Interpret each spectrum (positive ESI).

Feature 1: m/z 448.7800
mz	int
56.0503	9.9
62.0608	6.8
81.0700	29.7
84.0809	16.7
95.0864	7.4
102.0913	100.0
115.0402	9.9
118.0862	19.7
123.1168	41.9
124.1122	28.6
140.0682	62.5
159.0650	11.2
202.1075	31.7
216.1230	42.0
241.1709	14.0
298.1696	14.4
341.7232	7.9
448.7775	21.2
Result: Fragments with one fitting formula: 124.1122 C8H14N+, 123.1168 C9H15+, 118.0862 C5H12NO2+, 95.0864 C7H11+, 84.0809 C5H10N+, 81.0700 C6H9+, 62.0608 C2H8NO+, 56.0503 C3H6N+. Commonly read as 84.0809 (lysine or pipecolate immonium), though other structures fit. No confident formula. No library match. Eluted at 179 s.

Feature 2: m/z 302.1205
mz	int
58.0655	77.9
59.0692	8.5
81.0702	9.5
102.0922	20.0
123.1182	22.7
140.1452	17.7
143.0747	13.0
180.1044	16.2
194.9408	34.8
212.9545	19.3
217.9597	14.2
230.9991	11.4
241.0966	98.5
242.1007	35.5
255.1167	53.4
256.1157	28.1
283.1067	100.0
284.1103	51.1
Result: Mass differences fit H2O to 284.1103, CH2O2 to 256.1157. Fragments with one fitting formula: 102.0922 C5H12NO+, 81.0702 C6H9+, 58.0655 C3H8N+. No confident formula. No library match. Eluted at 182 s.

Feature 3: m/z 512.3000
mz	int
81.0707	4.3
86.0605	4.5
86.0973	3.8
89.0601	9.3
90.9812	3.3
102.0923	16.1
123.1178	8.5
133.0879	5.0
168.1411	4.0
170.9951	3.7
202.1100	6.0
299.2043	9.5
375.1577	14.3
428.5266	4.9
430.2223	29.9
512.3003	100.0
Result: Fragments with one fitting formula: 89.0601 C4H9O2+, 86.0973 C5H12N+, 86.0605 C4H8NO+, 81.0707 C6H9+. Commonly read as 89.0601 (polyethylene glycol unit), though other structures fit. No confident formula. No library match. Eluted at 183 s.

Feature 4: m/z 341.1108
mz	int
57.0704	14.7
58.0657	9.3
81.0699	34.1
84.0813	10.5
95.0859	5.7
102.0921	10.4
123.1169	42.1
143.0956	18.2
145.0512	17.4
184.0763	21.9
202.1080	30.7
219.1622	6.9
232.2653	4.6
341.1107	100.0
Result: Fragments with one fitting formula: 123.1169 C9H15+, 102.0921 C5H12NO+, 95.0859 C7H11+, 84.0813 C5H10N+, 81.0699 C6H9+, 58.0657 C3H8N+, 57.0704 C4H9+. Commonly read as 84.0813 (lysine or pipecolate immonium), though other structures fit. No confident formula. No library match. Eluted at 198 s.

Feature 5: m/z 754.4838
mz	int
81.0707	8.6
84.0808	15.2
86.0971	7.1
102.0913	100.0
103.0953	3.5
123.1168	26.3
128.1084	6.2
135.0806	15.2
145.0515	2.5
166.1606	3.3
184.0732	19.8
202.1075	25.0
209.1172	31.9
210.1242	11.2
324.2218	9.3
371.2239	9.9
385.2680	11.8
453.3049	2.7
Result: Fragments with one fitting formula: 135.0806 C9H11O+, 123.1168 C9H15+, 86.0971 C5H12N+, 84.0808 C5H10N+, 81.0707 C6H9+. Commonly read as 84.0808 (lysine or pipecolate immonium), though other structures fit. No confident formula. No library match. Eluted at 200 s.

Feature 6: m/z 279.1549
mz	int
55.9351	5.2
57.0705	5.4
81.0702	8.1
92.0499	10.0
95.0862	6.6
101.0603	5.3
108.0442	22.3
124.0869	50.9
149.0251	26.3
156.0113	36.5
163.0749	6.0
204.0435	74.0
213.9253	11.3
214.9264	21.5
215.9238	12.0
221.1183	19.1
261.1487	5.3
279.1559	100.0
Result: Fragments with one fitting formula: 101.0603 C5H9O2+, 95.0862 C7H11+, 92.0499 C6H6N+, 81.0702 C6H9+, 57.0705 C4H9+. No confident formula. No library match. Eluted at 203 s.

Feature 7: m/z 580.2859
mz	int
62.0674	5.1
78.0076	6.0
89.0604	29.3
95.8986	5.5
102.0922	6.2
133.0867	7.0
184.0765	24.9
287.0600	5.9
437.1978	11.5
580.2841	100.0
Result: Fragments with one fitting formula: 133.0867 C6H13O3+, 102.0922 C5H12NO+, 89.0604 C4H9O2+. Commonly read as 133.0867 (polyethylene glycol unit), 89.0604 (polyethylene glycol unit), though other structures fit. Candidate ion formulas, none certain: C24H48NNaO11P+ (84% of fragment height). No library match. Eluted at 207 s.

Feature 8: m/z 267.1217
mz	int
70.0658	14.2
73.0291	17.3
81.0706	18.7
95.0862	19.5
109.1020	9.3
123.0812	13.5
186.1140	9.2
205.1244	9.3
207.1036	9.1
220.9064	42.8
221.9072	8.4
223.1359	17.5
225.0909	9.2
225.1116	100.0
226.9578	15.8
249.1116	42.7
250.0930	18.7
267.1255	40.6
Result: Mass differences fit H2O to 249.1116, C2H2O to 225.1116. Fragments with one fitting formula: 123.0812 C8H11O+, 109.1020 C8H13+, 95.0862 C7H11+, 81.0706 C6H9+, 73.0291 C3H5O2+, 70.0658 C4H8N+. No confident formula. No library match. Eluted at 210 s.

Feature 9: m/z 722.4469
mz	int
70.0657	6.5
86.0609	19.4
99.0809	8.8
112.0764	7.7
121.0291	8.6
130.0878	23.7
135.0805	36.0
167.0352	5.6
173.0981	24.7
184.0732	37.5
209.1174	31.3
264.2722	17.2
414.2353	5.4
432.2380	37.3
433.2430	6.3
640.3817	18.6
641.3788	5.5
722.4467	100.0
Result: Fragments with one fitting formula: 135.0805 C9H11O+, 112.0764 C6H10NO+, 99.0809 C6H11O+, 86.0609 C4H8NO+, 70.0657 C4H8N+. Commonly read as 70.0657 (proline immonium), though other structures fit. No confident formula. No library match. Eluted at 213 s.

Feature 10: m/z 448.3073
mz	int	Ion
69.0341	8.6	C4H5O+
76.0401	33.8	C2H6NO2+
81.0707	37.2	C6H9+
84.0810	13.7	C5H10N+
102.0924	30.0
107.0867	28.5
119.0856	100.0	C9H11+
123.1168	49.1	C9H15+
135.0806	66.8	C9H11O+
145.0511	11.2
151.0769	19.2
159.1185	19.1
202.1075	48.8	C9H16NO4+
234.1523	9.2
237.1514	21.3	C17H19N+•
337.2580	19.6
355.2697	9.3
430.3015	18.1
Result: Tentatively glycocholic acid, CC(CCC(=O)NCC(=O)O)C1CCC2C3C(O)CC4CC(O)CCC4(C)C3CC(O)C12C or a related isomer (C26H43NO6, [M+H-H2O]+). A better scan would help confirm this. Eluted at 220 s.
Possible structures for C26H43NO6 [M+H-H2O]+ (probability): glycocholic acid, CC(CCC(=O)NCC(=O)O)C1CCC2C3C(O)CC4CC(O)CCC4(C)C3CC(O)C12C: 0.41 | CC(CCC(=O)NCC(=O)O)C1CCC2C3(O)CCC4CC(O)CCC4(C)C3CC(O)C12C: 0.04 | none of these: 0.55

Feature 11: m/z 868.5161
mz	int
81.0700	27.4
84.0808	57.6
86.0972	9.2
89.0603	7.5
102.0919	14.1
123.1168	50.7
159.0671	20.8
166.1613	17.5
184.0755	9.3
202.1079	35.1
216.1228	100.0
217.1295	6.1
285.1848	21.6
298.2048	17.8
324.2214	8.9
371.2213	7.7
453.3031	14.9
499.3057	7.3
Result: Fragments with one fitting formula: 123.1168 C9H15+, 102.0919 C5H12NO+, 89.0603 C4H9O2+, 86.0972 C5H12N+, 84.0808 C5H10N+, 81.0700 C6H9+. Commonly read as 84.0808 (lysine or pipecolate immonium), though other structures fit. No confident formula. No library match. Eluted at 221 s.

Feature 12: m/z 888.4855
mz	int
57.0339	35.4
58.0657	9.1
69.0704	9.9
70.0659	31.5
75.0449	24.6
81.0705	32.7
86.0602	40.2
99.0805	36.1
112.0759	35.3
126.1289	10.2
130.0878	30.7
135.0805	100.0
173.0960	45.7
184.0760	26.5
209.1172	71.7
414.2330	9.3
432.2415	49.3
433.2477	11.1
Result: Fragments with one fitting formula: 112.0759 C6H10NO+, 99.0805 C6H11O+, 86.0602 C4H8NO+, 81.0705 C6H9+, 75.0449 C3H7O2+, 70.0659 C4H8N+, 69.0704 C5H9+, 58.0657 C3H8N+, 57.0339 C3H5O+. Commonly read as 70.0659 (proline immonium), though other structures fit. No confident formula. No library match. Eluted at 226 s.

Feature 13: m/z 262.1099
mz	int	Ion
58.9957	11.1	C2H3S+
72.0814	7.6	C4H10N+
81.0705	17.9	C6H9+
86.0063	8.7	C3H4NS+
91.0211	56.1	C3H7OS+
95.0859	6.7	C7H11+
98.0974	21.9	C6H12N+
116.0539	7.6
118.0332	11.7
129.9964	7.8	C4H4NO2S+
133.0657	10.8	C9H9O+
144.0463	68.9
145.0487	13.3
156.0856	9.5
199.0654	7.1
202.0895	100.0	C9H16NO2S+ (C2H4O2 lost)
203.0954	8.7
217.0767	7.1
Result: C11H20NO4S+; most likely C11H19NO4S as [M+H]+. No structure assigned. Likely class: Carboxylic acids and derivatives. A better scan would help confirm this. Eluted at 229 s.

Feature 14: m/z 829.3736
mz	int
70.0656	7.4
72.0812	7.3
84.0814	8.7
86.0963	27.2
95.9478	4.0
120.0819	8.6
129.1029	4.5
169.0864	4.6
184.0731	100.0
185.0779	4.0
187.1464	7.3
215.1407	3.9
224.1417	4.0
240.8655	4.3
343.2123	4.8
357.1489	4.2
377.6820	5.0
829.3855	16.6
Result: Fragments with one fitting formula: 86.0963 C5H12N+, 84.0814 C5H10N+, 72.0812 C4H10N+, 70.0656 C4H8N+. No confident formula. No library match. Eluted at 231 s.

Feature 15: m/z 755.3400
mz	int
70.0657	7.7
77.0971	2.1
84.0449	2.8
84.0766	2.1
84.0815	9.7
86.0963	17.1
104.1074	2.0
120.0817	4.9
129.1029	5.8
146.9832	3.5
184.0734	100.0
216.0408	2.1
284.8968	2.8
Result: Fragments with one fitting formula: 129.1029 C6H13N2O+, 86.0963 C5H12N+, 84.0815 C5H10N+, 70.0657 C4H8N+. No confident formula. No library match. Eluted at 237 s.

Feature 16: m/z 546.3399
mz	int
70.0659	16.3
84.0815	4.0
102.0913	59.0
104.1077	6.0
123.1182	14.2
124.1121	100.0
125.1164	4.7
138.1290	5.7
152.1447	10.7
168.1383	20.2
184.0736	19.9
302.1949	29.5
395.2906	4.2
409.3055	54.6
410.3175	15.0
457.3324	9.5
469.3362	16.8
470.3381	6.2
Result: Fragments with one fitting formula: 124.1121 C8H14N+, 104.1077 C5H14NO+, 70.0659 C4H8N+. Commonly read as 70.0659 (proline immonium), though other structures fit. No confident formula. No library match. Eluted at 242 s.

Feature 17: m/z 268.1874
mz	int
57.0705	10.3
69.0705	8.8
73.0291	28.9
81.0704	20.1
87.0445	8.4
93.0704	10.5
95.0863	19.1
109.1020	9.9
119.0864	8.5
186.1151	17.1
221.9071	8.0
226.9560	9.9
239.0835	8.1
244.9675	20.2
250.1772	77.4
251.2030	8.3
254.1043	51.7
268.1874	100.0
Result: Mass differences fit H2O to 250.1772. Fragments with one fitting formula: 87.0445 C4H7O2+, 73.0291 C3H5O2+, 69.0705 C5H9+, 57.0705 C4H9+. No confident formula. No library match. Eluted at 242 s.

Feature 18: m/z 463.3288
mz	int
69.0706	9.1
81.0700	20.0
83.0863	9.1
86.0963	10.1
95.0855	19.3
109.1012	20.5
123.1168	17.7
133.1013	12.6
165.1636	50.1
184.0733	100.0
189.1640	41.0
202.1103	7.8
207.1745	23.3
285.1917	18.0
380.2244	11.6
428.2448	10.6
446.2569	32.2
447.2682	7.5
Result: Fragments with one fitting formula: 165.1636 C12H21+, 133.1013 C10H13+, 123.1168 C9H15+, 109.1012 C8H13+, 95.0855 C7H11+, 86.0963 C5H12N+, 83.0863 C6H11+, 81.0700 C6H9+, 69.0706 C5H9+. No confident formula. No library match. Eluted at 245 s.

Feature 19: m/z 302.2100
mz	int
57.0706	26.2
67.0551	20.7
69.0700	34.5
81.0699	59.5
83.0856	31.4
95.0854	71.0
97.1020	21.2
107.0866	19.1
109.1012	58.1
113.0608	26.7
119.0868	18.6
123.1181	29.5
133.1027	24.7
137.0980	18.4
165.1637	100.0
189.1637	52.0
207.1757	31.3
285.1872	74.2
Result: Fragments with one fitting formula: 165.1637 C12H21+, 109.1012 C8H13+, 97.1020 C7H13+, 95.0854 C7H11+, 83.0856 C6H11+, 81.0699 C6H9+, 69.0700 C5H9+, 67.0551 C5H7+, 57.0706 C4H9+. No confident formula. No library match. Eluted at 252 s.

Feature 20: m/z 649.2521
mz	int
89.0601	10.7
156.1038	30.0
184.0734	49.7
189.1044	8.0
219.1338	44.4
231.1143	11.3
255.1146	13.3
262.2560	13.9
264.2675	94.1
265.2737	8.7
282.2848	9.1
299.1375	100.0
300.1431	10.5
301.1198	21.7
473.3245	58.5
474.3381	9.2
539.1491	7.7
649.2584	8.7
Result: Fragments with one fitting formula: 89.0601 C4H9O2+. No confident formula. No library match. Eluted at 253 s.

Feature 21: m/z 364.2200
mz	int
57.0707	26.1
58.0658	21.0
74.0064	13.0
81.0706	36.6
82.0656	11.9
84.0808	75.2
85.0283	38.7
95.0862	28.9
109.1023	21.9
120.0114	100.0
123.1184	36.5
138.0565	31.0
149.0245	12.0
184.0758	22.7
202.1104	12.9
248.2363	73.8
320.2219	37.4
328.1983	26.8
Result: Mass differences fit 2 H2O to 328.1983. Fragments with one fitting formula: 95.0862 C7H11+, 85.0283 C4H5O2+, 84.0808 C5H10N+, 82.0656 C5H8N+, 81.0706 C6H9+, 58.0658 C3H8N+, 57.0707 C4H9+. Commonly read as 84.0808 (lysine or pipecolate immonium), though other structures fit. No confident formula. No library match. Eluted at 253 s.

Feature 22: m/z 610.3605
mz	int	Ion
76.0394	38.8	C2H6NO2+
85.0652	4.0	C5H9O+
89.0606	8.2	C4H9O2+
109.1021	5.2
135.1182	3.7
149.1334	4.7	C11H17+
158.0822	3.5
159.1184	4.0
177.1300	3.4
184.0757	8.8	C12H10NO+
187.1495	6.9
213.1653	3.8
323.2735	23.8	C24H35+
324.2813	12.5	C24H36+•
341.2824	26.6	C24H37O+
342.2921	3.7
416.3157	100.0	C26H42NO3+
417.3188	30.1
Result: Tentatively CC(CCC(=O)NCC(=O)O)C1CCC2C3CCC4CC(OC5OC(C(=O)O)C(O)C(O)C5O)CCC4(C)C3CCC12C or a related isomer (C32H51NO10, [M+H]+). Likely class: Steroids and steroid derivatives. Eluted at 257 s.
Possible structures for C32H51NO10 [M+H]+ (probability): CC(CCC(=O)NCC(=O)O)C1CCC2C3CCC4CC(OC5OC(C(=O)O)C(O)C(O)C5O)CCC4(C)C3CCC12C: 0.33 | CC(CCC(=O)NCC(=O)O)C1CCC2C3CCC4CC(OC(=O)C(O)C(O)C(O)C(O)C=O)CCC4(C)C3CCC12C (in silico): 0.04 | none of these: 0.63

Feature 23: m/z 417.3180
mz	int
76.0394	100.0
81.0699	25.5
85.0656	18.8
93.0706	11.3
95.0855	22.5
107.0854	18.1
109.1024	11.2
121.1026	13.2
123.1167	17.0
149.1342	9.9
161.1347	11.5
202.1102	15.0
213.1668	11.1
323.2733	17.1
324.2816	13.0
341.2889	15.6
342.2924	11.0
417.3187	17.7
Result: Fragments with one fitting formula: 123.1167 C9H15+, 107.0854 C8H11+, 95.0855 C7H11+, 93.0706 C7H9+, 85.0656 C5H9O+, 81.0699 C6H9+, 76.0394 C2H6NO2+. No confident formula. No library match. Eluted at 267 s.

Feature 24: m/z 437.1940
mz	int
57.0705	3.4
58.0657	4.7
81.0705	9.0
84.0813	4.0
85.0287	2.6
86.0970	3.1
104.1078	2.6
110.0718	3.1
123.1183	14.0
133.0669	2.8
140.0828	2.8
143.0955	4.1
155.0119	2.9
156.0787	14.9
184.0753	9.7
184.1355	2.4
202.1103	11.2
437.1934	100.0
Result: Fragments with one fitting formula: 104.1078 C5H14NO+, 86.0970 C5H12N+, 85.0287 C4H5O2+, 84.0813 C5H10N+, 81.0705 C6H9+, 58.0657 C3H8N+, 57.0705 C4H9+. Commonly read as 104.1078 (choline), 84.0813 (lysine or pipecolate immonium), though other structures fit. No confident formula. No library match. Eluted at 270 s.

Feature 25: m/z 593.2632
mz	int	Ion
56.0879	3.9
81.0705	6.3	C6H9+
86.0971	14.2	C5H12N+
104.1069	47.0	C5H14NO+
184.0761	28.9	C12H10NO+
234.0229	4.3
236.2387	11.2
241.9940	4.4
256.7281	3.7
262.2547	7.9
264.2737	5.7
302.2881	3.6
308.1244	100.0	C17H19NNaO3+
309.1332	21.4	C16H21O6+
365.3252	5.8
389.7464	3.8
394.9840	4.2
421.7437	4.0
Result: The ion is C34H38N2NaO6+. A better scan would help confirm this. Eluted at 274 s.

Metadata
Organism: Homo sapiens
Mass spectrometer: Q Exactive
Preparation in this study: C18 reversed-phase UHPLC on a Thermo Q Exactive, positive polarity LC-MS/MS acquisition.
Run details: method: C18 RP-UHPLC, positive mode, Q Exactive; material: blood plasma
Project: ONR HumanStudy
Tags: Sleep
